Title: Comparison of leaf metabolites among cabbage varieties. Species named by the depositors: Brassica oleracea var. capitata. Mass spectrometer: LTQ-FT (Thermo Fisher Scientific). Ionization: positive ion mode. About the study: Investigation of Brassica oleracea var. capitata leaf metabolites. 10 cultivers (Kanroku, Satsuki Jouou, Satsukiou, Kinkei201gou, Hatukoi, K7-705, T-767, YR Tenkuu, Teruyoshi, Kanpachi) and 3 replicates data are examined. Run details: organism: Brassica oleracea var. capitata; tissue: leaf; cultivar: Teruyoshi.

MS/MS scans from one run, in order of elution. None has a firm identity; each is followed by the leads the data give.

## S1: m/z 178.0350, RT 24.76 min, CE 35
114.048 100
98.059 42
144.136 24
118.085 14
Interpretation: Tentatively sulforaphane, C[S+]([O-])CCCCN=C=S (C6H11NOS2, [M+H]+). This scan alone may not settle the call. (p = 0.64).
Candidates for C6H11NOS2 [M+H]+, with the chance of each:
sulforaphane, C[S+]([O-])CCCCN=C=S: 64%
other: 36%
Fragment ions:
98.059: C5H8NO+ (loss of CH4S2)

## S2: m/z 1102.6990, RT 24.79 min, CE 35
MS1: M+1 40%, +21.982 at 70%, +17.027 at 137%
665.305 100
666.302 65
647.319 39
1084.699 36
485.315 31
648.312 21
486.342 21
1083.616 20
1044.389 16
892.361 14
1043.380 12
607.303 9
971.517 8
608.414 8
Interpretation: Tentatively Aureobasidin A, CCC(C)C1NC(=O)C2CCCN2C(=O)C(Cc2ccccc2)N(C)C(=O)C(Cc2ccccc2)NC(=O)C(C(C)C)N(C)C(=O)C(C(C)CC)OC(=O)C(C(C)(C)O)N(C)C(=O)C(CC(C)C)NC(=O)C(C(C)C)N(C)C1=O or a related isomer (C60H92N8O11, [M+H]+). The selected precursor is its M+1 isotope peak. (p = 0.52)

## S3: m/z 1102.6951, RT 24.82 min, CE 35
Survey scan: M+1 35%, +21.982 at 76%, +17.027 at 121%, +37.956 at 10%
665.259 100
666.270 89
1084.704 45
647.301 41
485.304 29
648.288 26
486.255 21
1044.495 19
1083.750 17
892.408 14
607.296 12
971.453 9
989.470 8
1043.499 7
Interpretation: Tentatively Aureobasidin A, CCC(C)C1NC(=O)C2CCCN2C(=O)C(Cc2ccccc2)N(C)C(=O)C(Cc2ccccc2)NC(=O)C(C(C)C)N(C)C(=O)C(C(C)CC)OC(=O)C(C(C)(C)O)N(C)C(=O)C(CC(C)C)NC(=O)C(C(C)C)N(C)C1=O or a related isomer (C60H92N8O11, [M+H]+). The selected precursor is its M+1 isotope peak. (p = 0.52)
